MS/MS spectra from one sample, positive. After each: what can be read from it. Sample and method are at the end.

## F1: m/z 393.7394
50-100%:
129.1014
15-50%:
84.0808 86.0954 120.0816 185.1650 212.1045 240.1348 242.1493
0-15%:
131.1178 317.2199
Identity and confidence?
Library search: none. Formula: undetermined. Fragments with one fitting formula: 86.0954 C5H12N+, 84.0808 C5H10N+. Possible markers: 86.0954 (leucine or isoleucine immonium), 84.0808 (lysine or pipecolate immonium). Eluted at 4.2 min.

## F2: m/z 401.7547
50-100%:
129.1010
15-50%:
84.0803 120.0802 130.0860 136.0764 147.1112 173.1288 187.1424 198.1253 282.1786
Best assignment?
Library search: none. Formula: undetermined. Fragments with one fitting formula: 147.1112 C6H15N2O2+, 84.0803 C5H10N+. Possible markers: 84.0803 (lysine or pipecolate immonium). Eluted at 4.2 min.

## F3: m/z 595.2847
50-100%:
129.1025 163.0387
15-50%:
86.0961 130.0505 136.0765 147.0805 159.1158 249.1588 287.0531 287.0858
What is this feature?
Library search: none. Formula: undetermined. Fragments with one fitting formula: 136.0765 C8H10NO+, 86.0961 C5H12N+. Possible markers: 136.0765 (tyrosine immonium), 86.0961 (leucine or isoleucine immonium). Eluted at 4.2 min.

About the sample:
Organism or sample type: Solanum tuberosum
Instrument: maXis Impact
Preparation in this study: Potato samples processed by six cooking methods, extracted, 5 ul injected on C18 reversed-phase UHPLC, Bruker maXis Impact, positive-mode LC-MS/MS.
Study design: Metabolites of potato tubers were profiled by C18 LC-MS/MS in positive mode. Six potato types with white, red or purple flesh were compared after six processing methods (raw, baked, fried, chipped, microwaved, steamed), with three replicates each.
Material: potato tuber
Treatment: Steamed
Flesh color: Red
Method: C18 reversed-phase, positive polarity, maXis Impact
Strain: All Red
Dataset: Potato Metabolites - C18-LC-MS/MS - Positive Polarity
Keywords: Potato metabolites
